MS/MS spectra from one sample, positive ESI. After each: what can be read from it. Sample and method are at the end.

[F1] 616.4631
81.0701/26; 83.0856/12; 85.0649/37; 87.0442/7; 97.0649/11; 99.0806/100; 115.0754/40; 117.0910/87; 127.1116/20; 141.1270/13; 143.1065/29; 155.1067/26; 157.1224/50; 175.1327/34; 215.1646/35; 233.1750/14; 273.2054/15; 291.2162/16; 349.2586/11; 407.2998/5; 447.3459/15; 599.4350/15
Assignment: Fragments with one fitting formula: 157.1224 C9H17O2+, 155.1067 C9H15O2+, 143.1065 C8H15O2+, 127.1116 C8H15O+, 117.0910 C6H13O2+, 115.0754 C6H11O2+, 99.0806 C6H11O+, 97.0649 C6H9O+, 87.0442 C4H7O2+, 85.0649 C5H9O+, 83.0856 C6H11+, 81.0701 C6H9+. No confident formula. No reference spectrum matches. Observed at 9.3 min.

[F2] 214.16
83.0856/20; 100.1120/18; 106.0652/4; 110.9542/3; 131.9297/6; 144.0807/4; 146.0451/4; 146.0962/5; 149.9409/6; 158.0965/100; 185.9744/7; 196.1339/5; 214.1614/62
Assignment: Fragments with one fitting formula: 158.0965 C11H12N+, 146.0962 C10H12N+, 83.0856 C6H11+. No confident formula. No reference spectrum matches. Observed at 10.5 min.

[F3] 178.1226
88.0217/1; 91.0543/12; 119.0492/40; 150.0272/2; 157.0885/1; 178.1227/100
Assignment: Fragments with one fitting formula: 91.0543 C7H7+. No confident formula. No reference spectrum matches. Observed at 9.3 min.

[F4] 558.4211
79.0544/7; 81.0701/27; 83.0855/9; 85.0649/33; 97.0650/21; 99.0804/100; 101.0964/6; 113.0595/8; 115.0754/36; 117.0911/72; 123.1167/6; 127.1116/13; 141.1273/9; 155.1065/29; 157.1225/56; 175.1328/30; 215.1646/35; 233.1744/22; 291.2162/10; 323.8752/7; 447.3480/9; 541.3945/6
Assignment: Fragments with one fitting formula: 157.1225 C9H17O2+, 155.1065 C9H15O2+, 141.1273 C9H17O+, 127.1116 C8H15O+, 123.1167 C9H15+, 117.0911 C6H13O2+, 115.0754 C6H11O2+, 113.0595 C6H9O2+, 101.0964 C6H13O+, 99.0804 C6H11O+, 97.0650 C6H9O+, 85.0649 C5H9O+, 83.0855 C6H11+, 81.0701 C6H9+, 79.0544 C6H7+. No confident formula. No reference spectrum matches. Observed at 8.8 min.

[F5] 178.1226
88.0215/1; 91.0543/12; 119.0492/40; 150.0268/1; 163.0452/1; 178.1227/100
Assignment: Fragments with one fitting formula: 91.0543 C7H7+. No confident formula. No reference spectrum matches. Observed at 9.5 min.

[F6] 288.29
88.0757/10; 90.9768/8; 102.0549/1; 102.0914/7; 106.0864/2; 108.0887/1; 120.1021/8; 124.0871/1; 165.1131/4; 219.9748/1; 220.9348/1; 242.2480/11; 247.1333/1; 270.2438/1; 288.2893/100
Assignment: Fragments with one fitting formula: 120.1021 C5H14NO2+, 106.0864 C4H12NO2+, 102.0914 C5H12NO+, 88.0757 C4H10NO+. No confident formula. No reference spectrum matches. Observed at 8.8 min.

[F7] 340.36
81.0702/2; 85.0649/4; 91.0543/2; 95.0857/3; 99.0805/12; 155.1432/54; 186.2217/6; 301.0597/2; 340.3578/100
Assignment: Fragments with one fitting formula: 99.0805 C6H11O+, 85.0649 C5H9O+. No confident formula. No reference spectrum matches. Observed at 9.9 min.

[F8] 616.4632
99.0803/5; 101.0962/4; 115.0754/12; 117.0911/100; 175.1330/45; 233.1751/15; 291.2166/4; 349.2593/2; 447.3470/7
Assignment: Fragments with one fitting formula: 117.0911 C6H13O2+, 115.0754 C6H11O2+. No confident formula. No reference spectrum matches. Observed at 9.0 min.

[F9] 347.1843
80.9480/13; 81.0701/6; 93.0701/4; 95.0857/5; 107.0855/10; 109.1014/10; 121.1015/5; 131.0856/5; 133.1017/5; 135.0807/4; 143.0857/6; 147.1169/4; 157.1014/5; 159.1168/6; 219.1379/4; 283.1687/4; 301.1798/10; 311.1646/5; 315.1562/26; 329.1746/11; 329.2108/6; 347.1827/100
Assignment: Fragments with one fitting formula: 159.1168 C12H15+, 157.1014 C12H13+, 147.1169 C11H15+, 143.0857 C11H11+, 135.0807 C9H11O+, 133.1017 C10H13+, 131.0856 C10H11+, 121.1015 C9H13+, 109.1014 C8H13+, 107.0855 C8H11+, 95.0857 C7H11+, 93.0701 C7H9+, 81.0701 C6H9+. No confident formula. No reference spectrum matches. Observed at 8.8 min.

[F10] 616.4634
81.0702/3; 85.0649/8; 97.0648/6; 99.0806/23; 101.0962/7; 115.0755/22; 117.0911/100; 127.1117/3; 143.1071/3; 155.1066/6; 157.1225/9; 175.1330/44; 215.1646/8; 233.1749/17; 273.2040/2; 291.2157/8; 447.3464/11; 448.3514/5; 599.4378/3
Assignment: Fragments with one fitting formula: 157.1225 C9H17O2+, 155.1066 C9H15O2+, 117.0911 C6H13O2+, 115.0755 C6H11O2+, 101.0962 C6H13O+, 99.0806 C6H11O+, 97.0648 C6H9O+, 85.0649 C5H9O+. No confident formula. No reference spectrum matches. Observed at 9.1 min.

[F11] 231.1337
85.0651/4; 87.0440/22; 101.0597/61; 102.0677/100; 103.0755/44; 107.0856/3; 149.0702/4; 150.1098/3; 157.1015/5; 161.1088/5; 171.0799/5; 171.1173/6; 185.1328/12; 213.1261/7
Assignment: Fragments with one fitting formula: 103.0755 C5H11O2+, 101.0597 C5H9O2+, 87.0440 C4H7O2+. No confident formula. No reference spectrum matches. Observed at 8.9 min.

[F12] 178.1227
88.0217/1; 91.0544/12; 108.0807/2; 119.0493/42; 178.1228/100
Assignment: Fragments with one fitting formula: 108.0807 C7H10N+, 91.0544 C7H7+. No confident formula. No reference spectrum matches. Observed at 9.9 min.

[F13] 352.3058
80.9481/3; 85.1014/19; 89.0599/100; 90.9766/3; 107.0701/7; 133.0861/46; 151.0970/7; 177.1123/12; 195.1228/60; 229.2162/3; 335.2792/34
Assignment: Fragments with one fitting formula: 151.0970 C6H15O4+, 133.0861 C6H13O3+, 107.0701 C4H11O3+, 89.0599 C4H9O2+, 85.1014 C6H13+. No confident formula. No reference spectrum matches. Observed at 10.4 min.

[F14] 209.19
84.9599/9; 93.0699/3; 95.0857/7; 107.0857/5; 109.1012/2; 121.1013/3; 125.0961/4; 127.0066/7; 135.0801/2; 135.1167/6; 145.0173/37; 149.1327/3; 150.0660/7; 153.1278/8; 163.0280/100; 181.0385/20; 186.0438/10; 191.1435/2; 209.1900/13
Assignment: Fragments with one fitting formula: 153.1278 C10H17O+, 135.1167 C10H15+, 95.0857 C7H11+. No confident formula. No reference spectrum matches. Observed at 9.5 min.

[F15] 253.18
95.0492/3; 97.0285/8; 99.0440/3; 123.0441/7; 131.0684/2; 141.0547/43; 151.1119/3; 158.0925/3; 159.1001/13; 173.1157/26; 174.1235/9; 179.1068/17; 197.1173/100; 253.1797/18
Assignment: Fragments with one fitting formula: 174.1235 C7H16N3O2+, 141.0547 C7H9O3+, 123.0441 C7H7O2+, 97.0285 C5H5O2+. No confident formula. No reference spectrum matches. Observed at 9.9 min.

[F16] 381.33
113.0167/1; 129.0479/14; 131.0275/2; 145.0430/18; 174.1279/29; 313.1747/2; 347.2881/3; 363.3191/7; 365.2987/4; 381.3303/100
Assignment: Fragments with one fitting formula: 174.1279 C12H16N+. No confident formula. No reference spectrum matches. Observed at 10.4 min.

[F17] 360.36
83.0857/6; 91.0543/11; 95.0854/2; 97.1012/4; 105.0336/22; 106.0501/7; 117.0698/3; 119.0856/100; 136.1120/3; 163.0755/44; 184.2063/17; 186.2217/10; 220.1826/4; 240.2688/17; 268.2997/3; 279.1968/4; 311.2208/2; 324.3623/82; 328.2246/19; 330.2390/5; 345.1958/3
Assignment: Fragments with one fitting formula: 119.0856 C9H11+, 106.0501 C3H8NO3+, 91.0543 C7H7+, 83.0857 C6H11+. No confident formula. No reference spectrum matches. Observed at 10.5 min.

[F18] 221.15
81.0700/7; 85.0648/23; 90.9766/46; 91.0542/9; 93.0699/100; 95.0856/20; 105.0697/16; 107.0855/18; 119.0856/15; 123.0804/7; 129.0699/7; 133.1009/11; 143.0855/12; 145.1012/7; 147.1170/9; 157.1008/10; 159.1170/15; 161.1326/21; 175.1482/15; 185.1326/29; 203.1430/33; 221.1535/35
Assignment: Fragments with one fitting formula: 95.0856 C7H11+, 85.0648 C5H9O+, 81.0700 C6H9+. No confident formula. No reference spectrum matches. Observed at 8.8 min.

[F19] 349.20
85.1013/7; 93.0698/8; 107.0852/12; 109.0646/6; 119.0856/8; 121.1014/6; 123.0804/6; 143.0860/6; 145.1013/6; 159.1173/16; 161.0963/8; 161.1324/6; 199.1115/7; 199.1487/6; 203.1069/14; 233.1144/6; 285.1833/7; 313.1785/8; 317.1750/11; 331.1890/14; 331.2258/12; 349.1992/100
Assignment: Fragments with one fitting formula: 161.1324 C12H17+, 159.1173 C12H15+, 145.1013 C11H13+, 143.0860 C11H11+, 123.0804 C8H11O+, 121.1014 C9H13+, 119.0856 C9H11+, 109.0646 C7H9O+, 107.0852 C8H11+, 93.0698 C7H9+, 85.1013 C6H13+. No confident formula. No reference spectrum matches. Observed at 9.0 min.

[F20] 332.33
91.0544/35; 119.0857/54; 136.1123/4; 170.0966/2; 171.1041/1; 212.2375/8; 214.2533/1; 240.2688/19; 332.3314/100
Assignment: Fragments with one fitting formula: 136.1123 C9H14N+, 119.0857 C9H11+, 91.0544 C7H7+. No confident formula. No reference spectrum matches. Observed at 10.3 min.

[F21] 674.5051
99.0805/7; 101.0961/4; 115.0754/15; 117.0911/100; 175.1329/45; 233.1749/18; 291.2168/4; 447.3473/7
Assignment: Fragments with one fitting formula: 117.0911 C6H13O2+, 115.0754 C6H11O2+, 99.0805 C6H11O+. No confident formula. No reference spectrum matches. Observed at 9.5 min.

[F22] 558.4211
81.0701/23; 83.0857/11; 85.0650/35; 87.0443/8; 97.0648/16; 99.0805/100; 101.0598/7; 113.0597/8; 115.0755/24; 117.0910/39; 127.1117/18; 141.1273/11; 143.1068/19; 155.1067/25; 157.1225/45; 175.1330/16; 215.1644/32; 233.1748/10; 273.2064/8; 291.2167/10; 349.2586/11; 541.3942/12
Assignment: Fragments with one fitting formula: 157.1225 C9H17O2+, 155.1067 C9H15O2+, 143.1068 C8H15O2+, 141.1273 C9H17O+, 127.1117 C8H15O+, 117.0910 C6H13O2+, 115.0755 C6H11O2+, 113.0597 C6H9O2+, 101.0598 C5H9O2+, 99.0805 C6H11O+, 97.0648 C6H9O+, 87.0443 C4H7O2+, 85.0650 C5H9O+, 83.0857 C6H11+, 81.0701 C6H9+. No confident formula. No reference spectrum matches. Observed at 8.7 min.

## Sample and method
Source given for the study: environmental samples
Instrument: Q Exactive
Material: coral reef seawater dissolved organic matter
Setting: coral reef
Extract: PPL solid phase extraction
Data set: Coral Reef DOM - HRAMP
Repository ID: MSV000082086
